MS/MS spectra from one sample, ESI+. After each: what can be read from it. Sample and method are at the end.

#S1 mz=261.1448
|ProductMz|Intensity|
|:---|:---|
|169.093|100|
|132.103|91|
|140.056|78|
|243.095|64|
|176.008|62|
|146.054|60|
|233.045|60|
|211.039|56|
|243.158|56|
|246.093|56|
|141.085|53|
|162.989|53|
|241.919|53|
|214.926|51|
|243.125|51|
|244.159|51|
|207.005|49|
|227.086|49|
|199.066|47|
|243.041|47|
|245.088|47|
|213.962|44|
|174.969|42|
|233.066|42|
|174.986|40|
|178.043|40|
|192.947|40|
The ion is C11H21N2O5+. This scan alone may not settle the call. RT 100 s.

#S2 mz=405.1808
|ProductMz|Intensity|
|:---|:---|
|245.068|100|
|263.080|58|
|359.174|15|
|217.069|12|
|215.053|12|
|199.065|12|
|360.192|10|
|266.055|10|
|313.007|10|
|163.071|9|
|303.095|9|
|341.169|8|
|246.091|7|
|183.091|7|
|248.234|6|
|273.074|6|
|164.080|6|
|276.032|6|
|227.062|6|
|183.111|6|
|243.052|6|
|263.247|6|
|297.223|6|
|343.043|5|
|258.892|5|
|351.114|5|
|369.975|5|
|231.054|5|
Ion formula probably C24H25N2O4+. This scan alone may not settle the call. RT 92 s.
Fragment ions: m/z 359.174 C23H23N2O2+ loss of CH2O2; m/z 263.080 C16H11N2O2+ loss of C8H14O2; m/z 246.091 C17H12NO+ loss of C7H13NO3; m/z 245.068 C16H9N2O+ loss of C8H16O3; m/z 183.111 C9H15N2O2+; m/z 183.091 C12H11N2+; m/z 163.071 C5H11N2O4+

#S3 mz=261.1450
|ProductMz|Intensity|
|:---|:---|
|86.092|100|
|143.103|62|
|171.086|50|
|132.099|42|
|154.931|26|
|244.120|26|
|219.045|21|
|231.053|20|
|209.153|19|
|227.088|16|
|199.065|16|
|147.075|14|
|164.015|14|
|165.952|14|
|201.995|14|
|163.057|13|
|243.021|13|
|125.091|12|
The ion is C11H21N2O5+. This scan alone may not settle the call. RT 86 s.

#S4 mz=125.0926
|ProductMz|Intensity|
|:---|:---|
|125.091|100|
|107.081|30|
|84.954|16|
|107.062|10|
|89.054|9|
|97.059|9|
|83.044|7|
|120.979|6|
Neutral losses: H2O to 107.081, C3H6 to 83.044. RT 87 s.

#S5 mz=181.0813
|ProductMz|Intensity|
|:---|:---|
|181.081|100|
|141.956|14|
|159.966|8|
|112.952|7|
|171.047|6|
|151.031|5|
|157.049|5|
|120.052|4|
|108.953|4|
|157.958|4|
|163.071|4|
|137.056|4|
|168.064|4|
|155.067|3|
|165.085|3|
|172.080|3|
Ion formula probably C8H14NaO3+. This ion alone may not settle the call. RT 98 s.

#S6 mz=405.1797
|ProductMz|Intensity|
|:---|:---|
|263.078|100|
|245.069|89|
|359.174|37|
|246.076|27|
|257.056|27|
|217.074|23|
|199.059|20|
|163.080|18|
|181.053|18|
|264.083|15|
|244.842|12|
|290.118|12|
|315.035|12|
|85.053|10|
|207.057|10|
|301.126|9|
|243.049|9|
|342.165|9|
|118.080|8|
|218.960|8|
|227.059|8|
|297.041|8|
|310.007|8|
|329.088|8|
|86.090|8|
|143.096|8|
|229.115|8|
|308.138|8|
Ion formula probably C24H25N2O4+. This scan alone may not settle the call. RT 91 s.
Fragment ions: m/z 359.174 C23H23N2O2+ loss of CH2O2; m/z 290.118 C19H16NO2+ loss of C5H9NO2; m/z 263.078 C16H11N2O2+ loss of C8H14O2; m/z 246.076 C13H12NO4+ loss of C11H13N; m/z 245.069 C16H9N2O+ loss of C8H16O3; m/z 229.115 C10H17N2O4+ loss of C14H8; m/z 217.074 C15H9N2+ loss of C9H16O4

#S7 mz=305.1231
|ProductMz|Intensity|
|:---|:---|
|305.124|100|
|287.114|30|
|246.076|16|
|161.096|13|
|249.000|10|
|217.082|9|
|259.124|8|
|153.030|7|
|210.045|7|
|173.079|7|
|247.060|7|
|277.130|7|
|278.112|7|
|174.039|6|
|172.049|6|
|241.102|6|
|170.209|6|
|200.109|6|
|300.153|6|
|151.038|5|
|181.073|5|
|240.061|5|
Tentative formulas, best first: C14H17N4O4+ 0.65. Top candidate: [M+H]+ of C14H16N4O4. Assuming C14H17N4O4+: fragment formulas: 287.114 C14H15N4O3+, 278.112 C13H16N3O4+, 277.130 C13H17N4O3+, 246.076 C13H12NO4+, 181.073 C12H9N2+, 173.079 C8H13O4+, 172.049 C9H6N3O+, 161.096 C11H13O+, 153.030 C6H5N2O3+, 151.038 C8H7O3+. Neutral losses: HCN to 278.112, C5H8O4 to 173.079. RT 86 s.

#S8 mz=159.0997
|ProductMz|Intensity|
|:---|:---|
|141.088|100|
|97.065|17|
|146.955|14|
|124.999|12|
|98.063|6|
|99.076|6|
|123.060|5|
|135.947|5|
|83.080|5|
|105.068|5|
Ion formula probably C8H15O3+. This scan alone may not settle the call. RT 100 s.

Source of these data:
Species: Homo sapiens
MS platform: maXis
Study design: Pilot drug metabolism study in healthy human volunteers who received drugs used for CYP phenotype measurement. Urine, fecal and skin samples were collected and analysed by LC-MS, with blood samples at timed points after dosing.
Sample: material: skin; clinical group: healthy
Study: DrugMetabolism
Keywords: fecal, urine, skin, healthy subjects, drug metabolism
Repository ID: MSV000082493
